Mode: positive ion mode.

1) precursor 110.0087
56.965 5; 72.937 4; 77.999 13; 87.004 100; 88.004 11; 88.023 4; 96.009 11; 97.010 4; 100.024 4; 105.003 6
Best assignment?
Probably not a sample metabolite as such: magnesium adduct ion, MgC3H4NO2+. (p = 0.94). tR 243 s.

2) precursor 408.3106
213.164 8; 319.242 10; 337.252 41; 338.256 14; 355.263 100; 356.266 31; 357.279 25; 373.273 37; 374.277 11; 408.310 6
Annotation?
Tentatively 7alpha-hydroxy-3-oxo-5beta-cholan-24-oate, CC(CCC(=O)O)C1CCC2C3C(O)CC4CC(=O)CCC4(C)C3CCC12C or a related isomer (C24H38O4, [M+NH4]+). Likely class: Steroids and steroid derivatives. (p = 0.69). tR 300 s.
Structure candidates for C24H38O4 [M+NH4]+, most likely first: 0.42 7alpha-hydroxy-3-oxo-5beta-cholan-24-oate, CC(CCC(=O)O)C1CCC2C3C(O)CC4CC(=O)CCC4(C)C3CCC12C | 0.24 12alpha-hydroxy-3-oxo-5beta-cholan-24-oate, CC(CCC(=O)O)C1CCC2C3CCC4CC(=O)CCC4(C)C3CC(O)C12C | 0.06 3beta-Hydroxy-11-oxo-5beta-cholan-24-oic Acid, CC(CCC(=O)O)C1CCC2C3CCC4CC(O)CCC4(C)C3C(=O)CC12C | 0.05 CC(CCC(=O)O)C1CCC2C3CC(=O)C4CC(O)CCC4(C)C3CCC12C | 0.23 none of these
Peak formulas, by exact mass: 213.164: C16H21+ | 319.242: C24H31+ (H11NO4 lost) | 337.252: C24H33O+ (H9NO3 lost) | 355.263: C24H35O2+ (2 H2O + NH3 lost) | 373.273: C24H37O3+ (H2O + NH3 lost) | 408.310: C24H42NO4+ precursor

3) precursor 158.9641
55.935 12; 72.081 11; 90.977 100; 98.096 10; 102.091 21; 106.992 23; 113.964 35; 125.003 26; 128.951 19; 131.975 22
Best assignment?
Likely inorganic or metal-containing ion. A better scan would help confirm this. (p = 0.78). tR 303 s.

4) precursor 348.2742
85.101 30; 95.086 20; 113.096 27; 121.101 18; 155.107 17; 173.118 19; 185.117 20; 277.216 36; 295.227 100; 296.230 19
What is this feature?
A weak lead: FA 18:1;O3, C18H34O5, [M+NH4]+. (p = 0.55). tR 248 s.
Peak formulas, by exact mass: 85.101: C6H13+ | 95.086: C7H11+ | 113.096: C7H13O+ | 121.101: C9H13+ | 155.107: C9H15O2+ | 173.118: C9H17O3+ | 185.117: C10H17O3+ | 277.216: C18H29O2+ (H9NO3 lost) | 295.227: C18H31O3+ (2 H2O + NH3 lost)

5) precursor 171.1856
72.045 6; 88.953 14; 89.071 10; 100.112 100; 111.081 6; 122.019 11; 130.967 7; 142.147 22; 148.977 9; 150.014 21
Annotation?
Ion C10H23N2+, likely [M+H]+ of C10H22N2; structure open. (p = 0.84). tR 247 s.
Peak formulas, by exact mass: 100.112: C6H14N+ (C4H9N lost)

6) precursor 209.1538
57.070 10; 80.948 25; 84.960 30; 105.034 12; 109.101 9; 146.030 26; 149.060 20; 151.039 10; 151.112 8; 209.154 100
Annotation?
Best ion formula, uncertain: C13H21O2+. A better scan would help confirm this. tR 290 s.

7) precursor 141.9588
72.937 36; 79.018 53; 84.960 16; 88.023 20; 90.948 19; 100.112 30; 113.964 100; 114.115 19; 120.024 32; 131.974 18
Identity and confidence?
Probably not a sample metabolite as such: iron adduct ion, FeC3H4NO2+. (p = 0.97). tR 262 s.

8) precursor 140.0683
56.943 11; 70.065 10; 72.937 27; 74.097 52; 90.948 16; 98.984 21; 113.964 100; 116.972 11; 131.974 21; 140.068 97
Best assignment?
By mass alone: 70.065 C4H8N+. Formula: undetermined. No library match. tR 254 s.

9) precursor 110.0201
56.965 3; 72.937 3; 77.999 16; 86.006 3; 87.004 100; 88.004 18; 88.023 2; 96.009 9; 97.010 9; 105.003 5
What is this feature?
Probably not a sample metabolite as such: magnesium adduct ion, MgC2H4N3O+. A better scan would help confirm this. (p = 0.89). tR 297 s.

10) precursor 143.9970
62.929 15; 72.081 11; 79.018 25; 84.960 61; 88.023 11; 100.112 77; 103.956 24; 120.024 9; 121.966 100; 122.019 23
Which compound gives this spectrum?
By mass alone: 79.018 C5H3O+. Formula: undetermined. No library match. tR 276 s.

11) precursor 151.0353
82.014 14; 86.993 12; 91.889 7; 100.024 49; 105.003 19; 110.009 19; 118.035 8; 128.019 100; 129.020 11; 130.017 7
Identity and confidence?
Probably not a sample metabolite as such: magnesium adduct ion, MgC5H7N2O2+. (p = 0.79). tR 298 s.

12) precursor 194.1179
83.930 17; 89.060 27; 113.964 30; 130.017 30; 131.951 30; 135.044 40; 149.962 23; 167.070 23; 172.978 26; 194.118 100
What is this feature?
Best ion formula, uncertain: C11H16NO2+. A better scan would help confirm this. Some main peaks are unassigned, so the spectrum may be mixed. tR 303 s.

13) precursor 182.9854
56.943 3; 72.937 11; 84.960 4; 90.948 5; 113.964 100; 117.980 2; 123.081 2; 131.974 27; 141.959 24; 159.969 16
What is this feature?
Likely inorganic or metal-containing ion. (p = 0.80). tR 262 s.

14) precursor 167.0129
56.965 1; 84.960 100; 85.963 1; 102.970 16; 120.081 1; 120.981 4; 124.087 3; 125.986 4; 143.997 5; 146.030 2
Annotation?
Likely inorganic or metal-containing ion. (p = 0.80). tR 240 s.

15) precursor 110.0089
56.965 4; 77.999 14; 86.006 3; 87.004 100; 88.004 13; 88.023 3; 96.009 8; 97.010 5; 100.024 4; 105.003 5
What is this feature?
Probably not a sample metabolite as such: magnesium adduct ion, MgC3H4NO2+. (p = 0.94). tR 266 s.

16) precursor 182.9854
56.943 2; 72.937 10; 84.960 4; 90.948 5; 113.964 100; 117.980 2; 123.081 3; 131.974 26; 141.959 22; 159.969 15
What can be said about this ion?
Likely inorganic or metal-containing ion. (p = 0.80). tR 276 s.

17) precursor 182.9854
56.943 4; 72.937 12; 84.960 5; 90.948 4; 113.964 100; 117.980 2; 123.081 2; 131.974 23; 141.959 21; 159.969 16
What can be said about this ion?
Likely inorganic or metal-containing ion. (p = 0.80). tR 240 s.

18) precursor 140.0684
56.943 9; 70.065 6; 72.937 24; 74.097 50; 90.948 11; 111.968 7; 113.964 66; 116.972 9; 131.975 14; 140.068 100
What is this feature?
By mass alone: 70.065 C4H8N+. Formula: undetermined. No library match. tR 277 s.

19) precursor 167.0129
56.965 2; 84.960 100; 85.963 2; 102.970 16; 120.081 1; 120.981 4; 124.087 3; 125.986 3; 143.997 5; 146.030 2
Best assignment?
Likely inorganic or metal-containing ion. (p = 0.80). tR 277 s.

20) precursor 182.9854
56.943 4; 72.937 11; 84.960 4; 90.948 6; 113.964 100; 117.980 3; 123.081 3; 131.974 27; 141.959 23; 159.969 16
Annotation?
Likely inorganic or metal-containing ion. (p = 0.80). tR 300 s.

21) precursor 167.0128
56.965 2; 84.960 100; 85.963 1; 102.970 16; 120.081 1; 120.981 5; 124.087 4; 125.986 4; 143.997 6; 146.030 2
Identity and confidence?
Likely inorganic or metal-containing ion. (p = 0.80). tR 300 s.

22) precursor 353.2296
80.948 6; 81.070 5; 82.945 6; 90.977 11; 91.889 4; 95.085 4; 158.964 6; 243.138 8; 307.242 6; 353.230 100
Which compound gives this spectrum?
Best ion formula, uncertain: C18H34NaO5+. A better scan would help confirm this. tR 247 s.

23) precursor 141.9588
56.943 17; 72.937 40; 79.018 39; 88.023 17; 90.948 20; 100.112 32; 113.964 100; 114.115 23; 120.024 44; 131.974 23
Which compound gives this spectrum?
Probably not a sample metabolite as such: iron adduct ion, FeC3H4NO2+. (p = 0.97). tR 233 s.

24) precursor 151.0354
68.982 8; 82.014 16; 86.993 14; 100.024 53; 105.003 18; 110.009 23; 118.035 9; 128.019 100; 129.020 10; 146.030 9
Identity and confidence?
Probably not a sample metabolite as such: magnesium adduct ion, MgC5H7N2O2+. (p = 0.79). tR 264 s.

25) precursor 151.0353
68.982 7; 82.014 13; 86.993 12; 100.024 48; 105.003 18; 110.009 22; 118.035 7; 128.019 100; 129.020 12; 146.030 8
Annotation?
Probably not a sample metabolite as such: magnesium adduct ion, MgC5H7N2O2+. (p = 0.79). tR 243 s.

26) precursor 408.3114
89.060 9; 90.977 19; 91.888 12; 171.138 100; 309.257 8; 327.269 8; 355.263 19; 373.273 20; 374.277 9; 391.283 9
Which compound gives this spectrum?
Ion C24H42NO4+, likely [M+NH4]+ of C24H38O4; structure open. (p = 0.79). tR 273 s.
Structure candidates for C24H38O4 [M+NH4]+, most likely first: 0.18 3a,7k-chenodeoxy-cholic-acid, CC(CCC(=O)O)C1CCC2C3C(=O)CC4CC(O)CCC4(C)C3CCC12C | 0.04 CC(CCC(=O)O)C1CCC2C3CC(=O)C4CC(O)CCC4(C)C3CCC12C | 0.04 12-Ketolithocholic acid, CC(CCC(=O)O)C1CCC2C3CCC4CC(O)CCC4(C)C3CC(=O)C12C | 0.74 none of these
Peak formulas, by exact mass: 171.138: C10H19O2+ | 309.257: C23H33+ (CH9NO4 lost) | 327.269: C23H35O+ (CH7NO3 lost) | 355.263: C24H35O2+ (2 H2O + NH3 lost) | 373.273: C24H37O3+ (H2O + NH3 lost) | 391.283: C24H39O4+ (NH3 lost)

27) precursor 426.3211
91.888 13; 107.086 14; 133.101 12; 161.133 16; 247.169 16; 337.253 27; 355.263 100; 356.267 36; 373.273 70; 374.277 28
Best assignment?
Likely cholic acid, CC(CCC(=O)O)C1CCC2C3C(O)CC4CC(O)CCC4(C)C3CC(O)C12C or a close isomer (C24H40O5, [M+NH4]+). (p = 0.87). tR 238 s.
Structure candidates for C24H40O5 [M+NH4]+, most likely first: 0.17 cholic acid, CC(CCC(=O)O)C1CCC2C3C(O)CC4CC(O)CCC4(C)C3CC(O)C12C | 0.10 1,3,12-Trihydroxycholan-24-oic acid, CC(CCC(=O)O)C1CCC2C3CCC4CC(O)CC(O)C4(C)C3CC(O)C12C | 0.09 3alpha,11beta,12beta-Trihydroxy-5beta-cholan-24-oic Acid, CC(CCC(=O)O)C1CCC2C3CCC4CC(O)CCC4(C)C3C(O)C(O)C12C | 0.09 1beta,3alpha,7alpha-Trihydroxy-5beta-cholan-24-oic Acid, CC(CCC(=O)O)C1CCC2C3C(O)CC4CC(O)CC(O)C4(C)C3CCC12C | 0.07 CC(CCC(=O)O)C1CC(O)C2C3CCC4CC(O)CCC4(C)C3C(O)CC12C | 0.48 none of these
Peak formulas, by exact mass: 107.086: C8H11+ | 133.101: C10H13+ | 161.133: C12H17+ | 337.253: C24H33O+ (H11NO4 lost) | 355.263: C24H35O2+ (H9NO3 lost) | 373.273: C24H37O3+ (2 H2O + NH3 lost)

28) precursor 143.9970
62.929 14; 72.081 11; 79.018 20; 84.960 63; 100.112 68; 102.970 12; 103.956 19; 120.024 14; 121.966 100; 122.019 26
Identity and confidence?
By mass alone: 79.018 C5H3O+. Formula: undetermined. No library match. tR 265 s.

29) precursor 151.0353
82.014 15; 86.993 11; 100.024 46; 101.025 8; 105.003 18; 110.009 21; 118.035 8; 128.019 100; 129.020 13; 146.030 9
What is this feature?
Probably not a sample metabolite as such: magnesium adduct ion, MgC5H7N2O2+. (p = 0.79). tR 286 s.

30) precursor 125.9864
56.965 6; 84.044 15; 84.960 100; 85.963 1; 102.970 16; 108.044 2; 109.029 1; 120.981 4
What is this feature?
Probably not a sample metabolite as such: calcium adduct ion, CaC3H4NO2+. (p = 0.65). tR 290 s.

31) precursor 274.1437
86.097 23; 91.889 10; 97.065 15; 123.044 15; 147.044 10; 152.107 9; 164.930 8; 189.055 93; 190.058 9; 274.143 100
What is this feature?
Tentatively O=C(C=CC=Cc1ccc(O)c(O)c1)N1CCCCC1 (C16H19NO3, [M+H]+). (p = 0.61). tR 234 s.
Structure candidates for C16H19NO3 [M+H]+, most likely first: 0.61 O=C(C=CC=Cc1ccc(O)c(O)c1)N1CCCCC1 | 0.39 none of these
Peak formulas, by exact mass: 86.097: C5H12N+ | 97.065: C6H9O+ | 123.044: C7H7O2+ | 147.044: C9H7O2+ | 152.107: C9H14NO+ | 189.055: C11H9O3+ (C5H11N lost) | 274.143: C16H20NO3+ precursor

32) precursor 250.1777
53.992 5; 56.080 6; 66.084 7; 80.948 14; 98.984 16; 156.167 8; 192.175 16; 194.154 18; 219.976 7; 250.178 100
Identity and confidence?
The ion is C13H25NNaO2+. This ion alone may not settle the call. tR 277 s.

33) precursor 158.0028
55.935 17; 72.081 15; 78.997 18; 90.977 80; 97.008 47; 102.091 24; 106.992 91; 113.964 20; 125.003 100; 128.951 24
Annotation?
Formula: undetermined. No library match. tR 276 s.

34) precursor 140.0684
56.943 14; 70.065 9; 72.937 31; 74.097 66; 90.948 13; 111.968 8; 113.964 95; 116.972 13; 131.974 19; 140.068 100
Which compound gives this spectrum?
By mass alone: 70.065 C4H8N+. Formula: undetermined. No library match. tR 289 s.

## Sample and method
Species: Homo sapiens
MS platform: Q Exactive
Run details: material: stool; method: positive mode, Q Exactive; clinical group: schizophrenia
Project: Schizophrenia and aging study
Repository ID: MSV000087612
